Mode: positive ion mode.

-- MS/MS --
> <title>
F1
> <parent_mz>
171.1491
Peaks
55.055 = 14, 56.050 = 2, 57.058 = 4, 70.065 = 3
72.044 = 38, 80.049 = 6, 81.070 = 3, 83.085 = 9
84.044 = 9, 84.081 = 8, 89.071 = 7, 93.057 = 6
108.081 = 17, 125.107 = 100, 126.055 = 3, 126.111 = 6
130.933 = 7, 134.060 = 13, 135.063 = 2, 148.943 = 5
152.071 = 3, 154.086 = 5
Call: Tentative composition C9H19N2O+. The call may need more than this one scan. tR 616 s.
Peak assignments: 125.107 = C7H13N2+ | 108.081 = C7H10N+ | 89.071 = C3H9N2O+ | 84.081 = C5H10N+ | 84.044 = C4H6NO+ | 83.085 = C6H11+ | 80.049 = C5H6N+ | 72.044 = C3H6NO+ | 55.055 = C4H7+

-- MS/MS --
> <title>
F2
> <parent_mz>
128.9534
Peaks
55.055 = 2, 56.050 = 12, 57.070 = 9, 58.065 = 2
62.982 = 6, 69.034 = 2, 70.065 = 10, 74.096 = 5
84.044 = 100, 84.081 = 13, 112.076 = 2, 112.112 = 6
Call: No confident formula. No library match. tR 606 s.

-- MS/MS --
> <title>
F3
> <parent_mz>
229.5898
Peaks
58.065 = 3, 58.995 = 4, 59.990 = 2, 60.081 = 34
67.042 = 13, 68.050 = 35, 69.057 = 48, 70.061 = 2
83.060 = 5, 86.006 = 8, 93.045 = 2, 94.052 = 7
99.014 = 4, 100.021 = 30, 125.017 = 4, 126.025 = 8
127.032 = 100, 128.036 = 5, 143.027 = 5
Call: No confident formula. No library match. tR 631 s.

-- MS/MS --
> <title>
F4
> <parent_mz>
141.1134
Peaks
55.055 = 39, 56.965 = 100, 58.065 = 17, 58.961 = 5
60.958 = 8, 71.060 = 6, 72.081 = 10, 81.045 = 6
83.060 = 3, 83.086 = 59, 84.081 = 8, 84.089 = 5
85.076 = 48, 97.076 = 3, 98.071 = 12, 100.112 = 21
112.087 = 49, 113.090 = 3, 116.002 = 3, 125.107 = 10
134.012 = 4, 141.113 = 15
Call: Ion C6H13N4+, likely [M+H]+ of C6H12N4; structure open. tR 625 s.

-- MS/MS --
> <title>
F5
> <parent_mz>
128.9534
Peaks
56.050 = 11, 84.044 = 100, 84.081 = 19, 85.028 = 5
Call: No confident formula. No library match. tR 632 s.

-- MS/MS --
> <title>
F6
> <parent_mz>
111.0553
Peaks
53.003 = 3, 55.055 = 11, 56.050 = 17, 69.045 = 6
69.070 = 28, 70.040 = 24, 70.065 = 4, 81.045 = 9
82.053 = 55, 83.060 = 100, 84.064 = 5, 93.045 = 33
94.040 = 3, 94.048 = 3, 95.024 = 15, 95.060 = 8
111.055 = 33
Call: [M+H]+ of C5H6N2O; best candidate, uncertain: Imidazole-4-acetaldehyde, O=CCc1c[nH]cn1. Class: Azoles. tR 617 s.
Chance of each structure for C5H6N2O [M+H]+: Imidazole-4-acetaldehyde, O=CCc1c[nH]cn1 (69%) | none of these (31%)
Peak assignments: 111.055 = C5H7N2O+ precursor | 95.024 = C4H3N2O+ | 93.045 = C5H5N2+ | 83.060 = C4H7N2+ | 81.045 = C4H5N2+ | 69.045 = C3H5N2+ | 56.050 = C3H6N+ | 55.055 = C4H7+

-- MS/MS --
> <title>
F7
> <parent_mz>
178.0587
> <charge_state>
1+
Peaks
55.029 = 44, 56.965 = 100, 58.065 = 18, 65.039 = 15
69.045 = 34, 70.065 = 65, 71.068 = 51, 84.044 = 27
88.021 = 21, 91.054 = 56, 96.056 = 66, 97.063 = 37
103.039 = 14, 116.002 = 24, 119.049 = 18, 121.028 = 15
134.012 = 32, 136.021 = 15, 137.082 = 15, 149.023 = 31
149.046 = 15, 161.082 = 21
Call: Tentative composition C6H9N3NaO2+. This ion alone may not settle the call. Some main peaks are unassigned, so the spectrum may be mixed. tR 624 s.

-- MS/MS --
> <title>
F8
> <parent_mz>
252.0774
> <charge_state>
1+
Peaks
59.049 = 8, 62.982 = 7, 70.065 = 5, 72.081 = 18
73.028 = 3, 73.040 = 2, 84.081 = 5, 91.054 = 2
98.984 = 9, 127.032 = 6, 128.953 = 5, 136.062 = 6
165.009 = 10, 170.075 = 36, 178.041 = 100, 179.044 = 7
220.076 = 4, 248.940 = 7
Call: [M+Na]+ of C9H15N3O2S; best candidate, uncertain: Ergothioneine, C[N+](C)(C)C(Cc1cnc([S-])[nH]1)C(=O)O. Class: Carboxylic acids and derivatives. This ion alone may not settle the call. tR 625 s.
Peak assignments: 178.041 = C6H9N3NaS+ | 170.075 = C7H12N3S+ | 165.009 = C5H6N2NaOS+ | 127.032 = C5H7N2S+ | 84.081 = C5H10N+ | 72.081 = C4H10N+ | 70.065 = C4H8N+ | 59.049 = C3H7O+

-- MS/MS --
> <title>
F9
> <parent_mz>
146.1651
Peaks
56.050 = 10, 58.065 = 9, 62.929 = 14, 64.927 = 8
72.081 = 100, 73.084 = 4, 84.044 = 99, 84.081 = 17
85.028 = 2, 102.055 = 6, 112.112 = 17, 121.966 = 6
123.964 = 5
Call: Likely spermidine, NCCCCNCCCN or a close isomer (C7H19N3, [M+H]+). Some main peaks are unassigned, so the spectrum may be mixed. tR 607 s.

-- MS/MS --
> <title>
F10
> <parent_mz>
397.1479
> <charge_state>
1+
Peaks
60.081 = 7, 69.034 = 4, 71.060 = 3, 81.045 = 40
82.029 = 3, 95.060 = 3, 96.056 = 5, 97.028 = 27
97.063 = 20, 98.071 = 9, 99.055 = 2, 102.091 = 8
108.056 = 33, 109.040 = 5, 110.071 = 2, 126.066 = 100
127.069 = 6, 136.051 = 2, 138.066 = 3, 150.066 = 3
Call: Low-mass fragments fit 126.066 C5H8N3O+, 109.040 C5H5N2O+, 108.056 C5H6N3+, 102.091 C5H12NO+, 98.071 C4H8N3+, 97.028 C5H5O2+, 96.056 C4H6N3+, 81.045 C4H5N2+, 60.081 C3H10N+. No confident formula. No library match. tR 624 s.

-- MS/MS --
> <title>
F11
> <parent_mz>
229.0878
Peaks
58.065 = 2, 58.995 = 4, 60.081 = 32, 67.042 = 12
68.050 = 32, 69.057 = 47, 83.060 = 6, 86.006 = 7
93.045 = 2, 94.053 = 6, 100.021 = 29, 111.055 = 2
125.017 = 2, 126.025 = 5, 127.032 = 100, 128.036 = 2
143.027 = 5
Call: No confident formula. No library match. tR 628 s.

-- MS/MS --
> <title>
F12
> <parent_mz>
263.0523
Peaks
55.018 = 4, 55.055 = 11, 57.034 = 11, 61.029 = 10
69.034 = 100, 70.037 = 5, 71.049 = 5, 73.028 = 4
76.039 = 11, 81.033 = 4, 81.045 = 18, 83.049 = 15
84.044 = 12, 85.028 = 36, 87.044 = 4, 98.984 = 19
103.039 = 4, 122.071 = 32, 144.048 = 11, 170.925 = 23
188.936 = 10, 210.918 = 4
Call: [M+H]+ of C6H15O9P; best candidate, uncertain: Sorbitol-6-phosphate, O=P(O)(O)OCC(O)C(O)C(O)C(O)CO. tR 616 s.
Chance of each structure for C6H15O9P [M+H]+: Sorbitol-6-phosphate, O=P(O)(O)OCC(O)C(O)C(O)C(O)CO (56%) | glucitol 3-phosphate, O=P(O)(O)OC(C(O)CO)C(O)C(O)CO (9%) | O=P(O)(O)OC(CO)C(O)C(O)C(O)CO (7%) | none of these (28%)
Peak assignments: 98.984 = H4O4P+ | 85.028 = C4H5O2+ | 83.049 = C5H7O+ | 73.028 = C3H5O2+ | 71.049 = C4H7O+ | 69.034 = C4H5O+ | 61.029 = C2H5O2+ | 57.034 = C3H5O+ | 55.055 = C4H7+ | 55.018 = C3H3O+

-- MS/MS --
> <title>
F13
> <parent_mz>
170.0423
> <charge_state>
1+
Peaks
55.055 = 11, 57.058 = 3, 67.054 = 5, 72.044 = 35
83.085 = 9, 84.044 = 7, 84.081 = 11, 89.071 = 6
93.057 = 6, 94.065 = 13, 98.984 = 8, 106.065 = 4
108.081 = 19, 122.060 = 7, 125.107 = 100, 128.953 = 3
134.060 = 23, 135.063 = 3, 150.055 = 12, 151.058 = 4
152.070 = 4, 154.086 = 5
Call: The ion is C5H9NNaO4+. This ion alone may not settle the call. Some main peaks are unassigned, so the spectrum may be mixed. tR 605 s.

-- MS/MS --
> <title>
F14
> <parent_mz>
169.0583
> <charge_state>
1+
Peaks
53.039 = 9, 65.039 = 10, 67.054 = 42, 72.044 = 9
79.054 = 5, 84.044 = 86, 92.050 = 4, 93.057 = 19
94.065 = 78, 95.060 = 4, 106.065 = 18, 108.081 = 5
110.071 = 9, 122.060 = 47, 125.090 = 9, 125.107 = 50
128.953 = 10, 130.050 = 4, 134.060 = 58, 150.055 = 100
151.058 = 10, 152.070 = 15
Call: Tentative composition C5H10N2NaO3+. The call may need more than this one scan. Some main peaks are unassigned, so the spectrum may be mixed. tR 626 s.

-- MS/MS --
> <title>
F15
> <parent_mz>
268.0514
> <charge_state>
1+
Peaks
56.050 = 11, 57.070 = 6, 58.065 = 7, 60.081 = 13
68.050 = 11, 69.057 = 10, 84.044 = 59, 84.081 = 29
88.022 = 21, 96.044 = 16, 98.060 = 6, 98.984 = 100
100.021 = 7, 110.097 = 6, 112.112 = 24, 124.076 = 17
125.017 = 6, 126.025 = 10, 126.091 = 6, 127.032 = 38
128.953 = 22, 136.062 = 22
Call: [M+K]+ of C9H15N3O2S; best candidate, uncertain: Ergothioneine, C[N+](C)(C)C(Cc1cnc([S-])[nH]1)C(=O)O. This ion alone may not settle the call. tR 627 s.
Peak assignments: 127.032 = C5H7N2S+ | 126.091 = C7H12NO+ | 126.025 = C5H6N2S+• | 125.017 = C5H5N2S+ | 124.076 = C7H10NO+ | 112.112 = C7H14N+ | 110.097 = C7H12N+ | 100.021 = C4H6NS+ | 98.984 = C2H4KO2+ | 98.060 = C5H8NO+ | 96.044 = C5H6NO+ | 88.022 = C3H6NS+ | 84.081 = C5H10N+ | 84.044 = C4H6NO+ | 68.050 = C4H6N+ | 60.081 = C3H10N+ | 58.065 = C3H8N+ | 57.070 = C4H9+ | 56.050 = C3H6N+

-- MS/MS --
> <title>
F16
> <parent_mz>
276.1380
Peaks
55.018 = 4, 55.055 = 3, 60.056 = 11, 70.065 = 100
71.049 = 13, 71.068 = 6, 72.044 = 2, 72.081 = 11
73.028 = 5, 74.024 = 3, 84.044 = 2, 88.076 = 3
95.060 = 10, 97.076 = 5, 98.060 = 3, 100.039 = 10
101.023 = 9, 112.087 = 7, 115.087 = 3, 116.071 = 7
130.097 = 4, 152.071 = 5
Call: Ion C10H19N4O5+, likely [M+H]+ of C10H18N4O5; structure open. Class: Carboxylic acids and derivatives. What was isolated is the M+1 isotope of that ion. tR 608 s.

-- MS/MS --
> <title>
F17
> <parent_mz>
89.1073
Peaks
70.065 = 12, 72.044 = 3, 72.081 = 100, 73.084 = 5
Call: Tentatively Putrescine, NCCCCN or a related isomer (C4H12N2, [M+H]+). Class: Organonitrogen compounds. tR 608 s.
Chance of each structure for C4H12N2 [M+H]+: Putrescine, NCCCCN (45%) | none of these (55%)
Peak assignments: 72.081 = C4H10N+

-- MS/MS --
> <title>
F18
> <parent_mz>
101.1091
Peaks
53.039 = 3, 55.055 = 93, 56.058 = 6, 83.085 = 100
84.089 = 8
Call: Low-mass fragments fit 55.055 C4H7+. No confident formula. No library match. tR 620 s.

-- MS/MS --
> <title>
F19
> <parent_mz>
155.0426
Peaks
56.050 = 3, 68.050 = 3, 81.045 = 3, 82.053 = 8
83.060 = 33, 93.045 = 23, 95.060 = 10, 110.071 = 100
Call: The ion is C4H8N2NaO3+. Some main peaks are unassigned, so the spectrum may be mixed. tR 631 s.

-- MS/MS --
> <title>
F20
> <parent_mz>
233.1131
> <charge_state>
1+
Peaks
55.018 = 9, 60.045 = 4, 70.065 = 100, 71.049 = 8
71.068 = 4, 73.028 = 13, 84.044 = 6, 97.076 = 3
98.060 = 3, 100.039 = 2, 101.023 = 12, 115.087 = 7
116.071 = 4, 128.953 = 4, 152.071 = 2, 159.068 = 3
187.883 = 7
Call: [M+H]+ of C9H16N2O5; best candidate, uncertain: N2-Succinyl-ornithine, NCCCC(NC(=O)CCC(=O)O)C(=O)O. Class: Carboxylic acids and derivatives. tR 620 s.
Chance of each structure for C9H16N2O5 [M+H]+: N2-Succinyl-ornithine, NCCCC(NC(=O)CCC(=O)O)C(=O)O (66%) | none of these (34%)
Peak assignments: 115.087 = C5H11N2O+ | 101.023 = C4H5O3+ | 84.044 = C4H6NO+ | 73.028 = C3H5O2+ | 71.049 = C4H7O+ | 70.065 = C4H8N+ | 55.018 = C3H3O+

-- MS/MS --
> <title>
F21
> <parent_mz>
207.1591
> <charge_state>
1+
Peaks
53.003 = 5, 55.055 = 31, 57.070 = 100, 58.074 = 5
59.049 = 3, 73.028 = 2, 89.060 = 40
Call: [M+H]+ of C10H22O4; best candidate, uncertain: Triethylene glycol monobutyl ether, CCCCOCCOCCOCCO. Class: Organooxygen compounds. tR 627 s.
Chance of each structure for C10H22O4 [M+H]+: Triethylene glycol monobutyl ether, CCCCOCCOCCOCCO (58%) | none of these (42%)
Peak assignments: 89.060 = C4H9O2+ | 57.070 = C4H9+ | 55.055 = C4H7+ | 53.003 = C3HO+

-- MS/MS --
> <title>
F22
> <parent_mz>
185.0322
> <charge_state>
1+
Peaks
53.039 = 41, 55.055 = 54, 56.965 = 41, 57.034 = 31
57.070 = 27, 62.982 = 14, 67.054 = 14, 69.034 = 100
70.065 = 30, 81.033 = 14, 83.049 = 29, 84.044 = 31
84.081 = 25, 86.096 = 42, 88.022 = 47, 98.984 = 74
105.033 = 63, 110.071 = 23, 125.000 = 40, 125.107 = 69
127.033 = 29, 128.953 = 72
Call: Low-mass fragments fit 81.033 C5H5O+, 69.034 C4H5O+, 53.039 C4H5+. No confident formula. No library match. tR 620 s.

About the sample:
Organism or sample type: Escherichia coli
MS platform: Exactive (Thermo Scientific)
Preparation in this study: Extraction with chloroform:methanol:water (1:3:1) for HILIC (ZIC-pHILIC) or 2:1 chloroform:methanol for lipids (C30 reverse phase); UltiMate 3000 RSLC coupled to Exactive Orbitrap.
Study: MetaboLights MTBLS464 - GNPS Untargeted Metabolomics To Ascertain Antibiotic Modes of Action
MassIVE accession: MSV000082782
